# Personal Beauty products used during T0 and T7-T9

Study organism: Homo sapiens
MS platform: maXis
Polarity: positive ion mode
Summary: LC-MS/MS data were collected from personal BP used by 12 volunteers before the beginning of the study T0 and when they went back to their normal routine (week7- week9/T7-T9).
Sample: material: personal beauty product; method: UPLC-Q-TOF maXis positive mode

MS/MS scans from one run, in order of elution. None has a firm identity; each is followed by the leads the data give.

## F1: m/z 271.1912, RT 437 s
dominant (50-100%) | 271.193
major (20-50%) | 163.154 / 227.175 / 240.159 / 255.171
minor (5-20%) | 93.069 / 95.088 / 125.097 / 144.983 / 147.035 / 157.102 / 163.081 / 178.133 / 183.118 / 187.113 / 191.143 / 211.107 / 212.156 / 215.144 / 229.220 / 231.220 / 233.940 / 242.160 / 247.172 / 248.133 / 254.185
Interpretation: Small ions: 163.154 C6H19N4O+. No confident formula. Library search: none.

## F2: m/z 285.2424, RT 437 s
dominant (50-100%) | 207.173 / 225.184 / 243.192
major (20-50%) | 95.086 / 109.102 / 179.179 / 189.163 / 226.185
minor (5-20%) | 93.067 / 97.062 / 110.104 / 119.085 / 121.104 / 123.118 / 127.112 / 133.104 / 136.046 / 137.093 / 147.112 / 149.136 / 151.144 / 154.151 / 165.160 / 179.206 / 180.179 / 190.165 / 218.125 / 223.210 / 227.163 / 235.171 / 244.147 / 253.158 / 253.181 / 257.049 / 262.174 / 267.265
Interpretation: Best ion formula, uncertain: C17H33O3+.
Annotated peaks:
- 95.086 C7H11+
- 109.102 C8H13+
- 119.085 C9H11+
- 123.118 C9H15+
- 127.112 C8H15O+
- 179.179 C13H23+
- 189.163 C14H21+ (loss of C3H12O3)
- 207.173 C14H23O+ (loss of C3H10O2)
- 225.184 C14H25O2+ (loss of C3H8O)
- 227.163 C13H23O3+ (loss of C4H10)

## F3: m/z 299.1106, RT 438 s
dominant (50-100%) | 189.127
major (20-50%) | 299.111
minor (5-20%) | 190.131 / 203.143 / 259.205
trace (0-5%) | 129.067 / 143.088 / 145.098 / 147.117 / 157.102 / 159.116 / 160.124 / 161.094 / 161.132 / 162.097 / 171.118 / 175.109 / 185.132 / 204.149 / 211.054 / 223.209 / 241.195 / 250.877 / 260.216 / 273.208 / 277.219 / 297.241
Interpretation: Candidate ion formulas, none certain: C18H19O2S+ (55% of fragment height). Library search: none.

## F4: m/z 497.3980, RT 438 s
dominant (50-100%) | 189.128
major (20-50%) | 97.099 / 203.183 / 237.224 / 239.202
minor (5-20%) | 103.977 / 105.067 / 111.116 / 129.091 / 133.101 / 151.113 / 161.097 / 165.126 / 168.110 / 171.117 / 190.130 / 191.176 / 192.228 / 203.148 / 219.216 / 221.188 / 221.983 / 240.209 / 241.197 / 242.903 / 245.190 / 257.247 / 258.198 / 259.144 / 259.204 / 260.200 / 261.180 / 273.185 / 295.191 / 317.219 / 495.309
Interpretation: Small ions: 171.117 C13H15+, 151.113 C10H15O+, 133.101 C10H13+, 111.116 C8H15+. No confident formula. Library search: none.

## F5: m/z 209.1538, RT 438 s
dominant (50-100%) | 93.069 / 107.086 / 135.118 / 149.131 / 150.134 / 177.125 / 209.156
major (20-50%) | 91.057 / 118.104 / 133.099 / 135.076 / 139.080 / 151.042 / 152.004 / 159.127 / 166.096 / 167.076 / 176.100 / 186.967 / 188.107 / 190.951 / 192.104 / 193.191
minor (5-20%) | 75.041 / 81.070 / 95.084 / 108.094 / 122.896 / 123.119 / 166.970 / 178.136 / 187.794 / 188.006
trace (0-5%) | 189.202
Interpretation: Small ions: 135.118 C10H15+, 107.086 C8H11+, 81.070 C6H9+. No confident formula. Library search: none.

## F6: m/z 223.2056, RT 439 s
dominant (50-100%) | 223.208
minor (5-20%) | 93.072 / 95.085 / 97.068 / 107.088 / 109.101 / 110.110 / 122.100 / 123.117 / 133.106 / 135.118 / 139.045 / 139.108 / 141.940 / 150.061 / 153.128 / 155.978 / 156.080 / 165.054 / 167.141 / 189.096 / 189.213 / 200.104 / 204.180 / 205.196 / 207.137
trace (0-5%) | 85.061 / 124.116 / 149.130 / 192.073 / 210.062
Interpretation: Composition C15H27O+; not identified further.

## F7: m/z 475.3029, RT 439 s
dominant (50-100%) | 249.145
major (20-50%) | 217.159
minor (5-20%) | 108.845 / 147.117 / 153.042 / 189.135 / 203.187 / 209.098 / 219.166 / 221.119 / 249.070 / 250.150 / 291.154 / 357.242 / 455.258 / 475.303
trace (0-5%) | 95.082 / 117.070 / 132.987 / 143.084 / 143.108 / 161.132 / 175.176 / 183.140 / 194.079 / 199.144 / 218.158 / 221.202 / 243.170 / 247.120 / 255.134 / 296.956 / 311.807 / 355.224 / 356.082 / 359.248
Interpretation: Ion C26H44NaO6+, likely [2M+Na]+ of C13H22O3; structure open. This ion alone may not settle the call.
Annotated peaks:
- 117.070 C9H9+
- 147.117 C11H15+
- 161.132 C12H17+
- 217.159 C15H21O+
- 221.119 C13H17O3+
- 243.170 C15H24NaO+
- 247.120 C11H19O6+
- 249.145 C13H22NaO3+
- 255.134 C15H20NaO2+
- 291.154 C15H24NaO4+
- 475.303 C26H44NaO6+ precursor

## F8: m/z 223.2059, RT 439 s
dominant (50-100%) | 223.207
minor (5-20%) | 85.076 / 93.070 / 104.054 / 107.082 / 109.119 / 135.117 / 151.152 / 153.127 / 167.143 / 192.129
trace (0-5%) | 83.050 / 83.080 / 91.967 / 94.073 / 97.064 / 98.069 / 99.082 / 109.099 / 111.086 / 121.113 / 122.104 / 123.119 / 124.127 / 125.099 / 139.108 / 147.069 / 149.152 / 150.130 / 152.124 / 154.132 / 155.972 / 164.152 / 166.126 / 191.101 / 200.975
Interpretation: Composition C15H27O+; not identified further.

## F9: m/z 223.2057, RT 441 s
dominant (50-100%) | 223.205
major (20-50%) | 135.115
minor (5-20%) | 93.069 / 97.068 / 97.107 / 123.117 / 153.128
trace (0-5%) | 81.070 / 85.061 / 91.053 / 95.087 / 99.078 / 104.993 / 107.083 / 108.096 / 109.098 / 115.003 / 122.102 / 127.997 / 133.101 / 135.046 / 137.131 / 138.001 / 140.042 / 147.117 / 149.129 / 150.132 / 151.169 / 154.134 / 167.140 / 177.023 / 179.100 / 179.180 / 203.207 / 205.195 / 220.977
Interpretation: Composition C15H27O+; not identified further.

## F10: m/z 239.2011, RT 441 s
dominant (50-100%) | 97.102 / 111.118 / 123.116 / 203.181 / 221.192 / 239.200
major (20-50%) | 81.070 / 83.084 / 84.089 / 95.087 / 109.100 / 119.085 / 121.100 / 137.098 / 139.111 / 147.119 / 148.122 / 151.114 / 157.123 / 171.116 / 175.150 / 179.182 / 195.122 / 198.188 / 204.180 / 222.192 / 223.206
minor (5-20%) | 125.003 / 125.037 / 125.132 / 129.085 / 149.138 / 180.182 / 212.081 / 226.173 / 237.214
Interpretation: Composition C15H27O2+; not identified further. This scan alone may not settle the call.

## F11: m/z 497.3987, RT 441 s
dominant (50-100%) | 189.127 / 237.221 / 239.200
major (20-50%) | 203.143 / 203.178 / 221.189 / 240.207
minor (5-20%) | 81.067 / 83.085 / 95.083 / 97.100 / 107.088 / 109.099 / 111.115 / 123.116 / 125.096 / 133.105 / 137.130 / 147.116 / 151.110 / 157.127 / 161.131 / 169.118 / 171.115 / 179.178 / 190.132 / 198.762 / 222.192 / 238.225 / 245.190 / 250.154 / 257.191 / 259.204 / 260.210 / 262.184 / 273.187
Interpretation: Small ions: 111.115 C8H15+, 97.100 C7H13+, 83.085 C6H11+. No confident formula. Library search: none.

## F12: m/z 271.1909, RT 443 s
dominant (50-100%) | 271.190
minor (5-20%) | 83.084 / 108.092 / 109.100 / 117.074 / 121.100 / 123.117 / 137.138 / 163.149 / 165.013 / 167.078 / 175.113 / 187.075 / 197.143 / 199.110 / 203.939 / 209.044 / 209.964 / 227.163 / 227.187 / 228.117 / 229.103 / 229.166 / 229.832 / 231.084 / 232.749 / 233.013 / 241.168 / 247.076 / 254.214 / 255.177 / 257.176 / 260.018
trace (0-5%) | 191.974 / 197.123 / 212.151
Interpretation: Best ion formula, uncertain: C15H27O4+.

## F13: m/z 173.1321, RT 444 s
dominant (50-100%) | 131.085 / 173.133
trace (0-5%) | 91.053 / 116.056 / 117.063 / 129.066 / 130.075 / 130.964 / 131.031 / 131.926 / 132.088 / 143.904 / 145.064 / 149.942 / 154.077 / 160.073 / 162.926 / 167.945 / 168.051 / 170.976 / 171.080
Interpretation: Best ion formula, uncertain: C13H17+.
Annotated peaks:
- 91.053 C7H7+ (loss of C6H10)
- 131.085 C10H11+ (loss of C3H6)
- 173.133 C13H17+ precursor

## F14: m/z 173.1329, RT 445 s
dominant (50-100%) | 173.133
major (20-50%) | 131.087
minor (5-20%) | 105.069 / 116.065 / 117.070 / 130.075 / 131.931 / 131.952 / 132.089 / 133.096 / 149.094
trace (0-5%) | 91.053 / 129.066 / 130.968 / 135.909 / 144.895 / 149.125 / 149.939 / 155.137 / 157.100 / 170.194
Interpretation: Best ion formula, uncertain: C13H17+.
Annotated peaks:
- 91.053 C7H7+ (loss of C6H10)
- 105.069 C8H9+ (loss of C5H8)
- 117.070 C9H9+ (loss of C4H8)
- 131.087 C10H11+ (loss of C3H6)
- 157.100 C12H13+ (loss of CH4)
- 173.133 C13H17+ precursor

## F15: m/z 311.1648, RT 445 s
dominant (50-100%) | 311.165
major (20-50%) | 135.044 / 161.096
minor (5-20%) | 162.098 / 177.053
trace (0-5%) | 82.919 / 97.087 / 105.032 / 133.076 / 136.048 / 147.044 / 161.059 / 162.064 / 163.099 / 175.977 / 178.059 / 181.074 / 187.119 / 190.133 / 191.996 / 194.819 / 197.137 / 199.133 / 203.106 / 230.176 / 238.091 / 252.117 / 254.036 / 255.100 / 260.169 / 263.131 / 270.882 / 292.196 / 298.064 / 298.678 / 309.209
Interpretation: Likely Avobenzone, COc1ccc(C(=O)CC(=O)c2ccc(C(C)(C)C)cc2)cc1 (C20H22O3, [M+H]+). Class: Linear 1,3-diarylpropanoids.
Chance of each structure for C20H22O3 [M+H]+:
- 77% Avobenzone, COc1ccc(C(=O)CC(=O)c2ccc(C(C)(C)C)cc2)cc1
- 23% other
Annotated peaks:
- 135.044 C8H7O2+ methylenedioxybenzyl or methoxybenzoyl
- 161.059 C10H9O2+
- 161.096 C11H13O+
- 177.053 C10H9O3+
- 203.106 C13H15O2+
- 255.100 C16H15O3+ (loss of C4H8)
- 311.165 C20H23O3+ precursor
